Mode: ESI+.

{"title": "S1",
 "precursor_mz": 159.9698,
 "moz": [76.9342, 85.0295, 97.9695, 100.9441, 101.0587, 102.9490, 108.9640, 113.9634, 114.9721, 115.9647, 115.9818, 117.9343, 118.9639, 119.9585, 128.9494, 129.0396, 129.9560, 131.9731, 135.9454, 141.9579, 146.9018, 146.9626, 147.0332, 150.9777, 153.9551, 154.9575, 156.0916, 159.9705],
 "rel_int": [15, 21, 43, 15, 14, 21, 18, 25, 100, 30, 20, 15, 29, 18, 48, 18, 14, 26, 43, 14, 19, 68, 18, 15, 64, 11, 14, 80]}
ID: Likely inorganic or metal-containing ion. Estimated probability 0.80. It comes off at 10.3 min.

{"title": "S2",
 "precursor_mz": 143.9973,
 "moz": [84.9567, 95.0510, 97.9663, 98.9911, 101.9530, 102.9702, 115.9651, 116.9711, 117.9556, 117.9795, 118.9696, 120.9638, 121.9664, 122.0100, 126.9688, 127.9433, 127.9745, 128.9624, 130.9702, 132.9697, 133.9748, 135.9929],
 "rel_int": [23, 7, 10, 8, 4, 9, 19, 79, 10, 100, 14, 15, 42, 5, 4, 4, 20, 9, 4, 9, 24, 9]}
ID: Likely inorganic or metal-containing ion. Estimated probability 0.80. It comes off at 10.3 min.

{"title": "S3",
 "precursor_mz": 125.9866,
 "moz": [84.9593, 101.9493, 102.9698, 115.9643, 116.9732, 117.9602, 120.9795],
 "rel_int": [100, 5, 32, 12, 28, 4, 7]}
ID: Likely inorganic or metal-containing ion. Estimated probability 0.80. It comes off at 10.3 min.

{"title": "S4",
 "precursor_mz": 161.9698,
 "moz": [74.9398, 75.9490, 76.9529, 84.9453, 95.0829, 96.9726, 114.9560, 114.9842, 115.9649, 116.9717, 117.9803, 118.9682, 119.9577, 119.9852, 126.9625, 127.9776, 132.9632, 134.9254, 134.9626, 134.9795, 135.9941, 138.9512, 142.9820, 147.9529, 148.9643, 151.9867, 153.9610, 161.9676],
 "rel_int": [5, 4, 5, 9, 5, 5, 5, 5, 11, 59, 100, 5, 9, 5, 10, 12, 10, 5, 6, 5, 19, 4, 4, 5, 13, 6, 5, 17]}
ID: Likely inorganic or metal-containing ion. Estimated probability 0.80. It comes off at 10.2 min.

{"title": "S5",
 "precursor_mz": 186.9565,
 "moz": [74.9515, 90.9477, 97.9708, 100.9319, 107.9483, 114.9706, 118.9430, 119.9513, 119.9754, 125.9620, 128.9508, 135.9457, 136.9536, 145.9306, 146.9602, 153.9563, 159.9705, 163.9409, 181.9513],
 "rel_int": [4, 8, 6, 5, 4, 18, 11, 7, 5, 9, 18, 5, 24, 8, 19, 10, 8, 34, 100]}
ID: Likely inorganic or metal-containing ion. Estimated probability 0.80. It comes off at 10.3 min.

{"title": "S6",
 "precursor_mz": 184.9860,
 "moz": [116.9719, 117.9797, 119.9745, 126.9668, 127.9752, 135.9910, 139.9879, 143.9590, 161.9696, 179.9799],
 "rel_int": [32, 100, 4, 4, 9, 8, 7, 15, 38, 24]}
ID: Likely inorganic or metal-containing ion. Estimated probability 0.80. It comes off at 10.2 min.

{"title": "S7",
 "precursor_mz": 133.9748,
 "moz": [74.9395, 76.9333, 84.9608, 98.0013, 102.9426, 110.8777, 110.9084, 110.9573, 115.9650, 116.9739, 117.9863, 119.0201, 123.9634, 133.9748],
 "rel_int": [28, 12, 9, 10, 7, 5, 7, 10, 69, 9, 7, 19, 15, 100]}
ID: Likely inorganic or metal-containing ion. A better scan would help confirm this. Estimated probability 0.78. It comes off at 10.3 min.

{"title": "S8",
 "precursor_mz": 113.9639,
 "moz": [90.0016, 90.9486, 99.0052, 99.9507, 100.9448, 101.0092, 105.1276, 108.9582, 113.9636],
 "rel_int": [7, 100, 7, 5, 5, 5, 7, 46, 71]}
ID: Likely inorganic or metal-containing ion. Estimated probability 0.80. It comes off at 10.3 min.

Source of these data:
Source: Homo sapiens
MS platform: maXis
Preparation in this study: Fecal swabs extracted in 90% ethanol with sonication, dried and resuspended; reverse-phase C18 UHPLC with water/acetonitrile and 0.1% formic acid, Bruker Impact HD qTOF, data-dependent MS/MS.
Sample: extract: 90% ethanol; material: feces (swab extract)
Dataset: AMG 500 09202016
Accession: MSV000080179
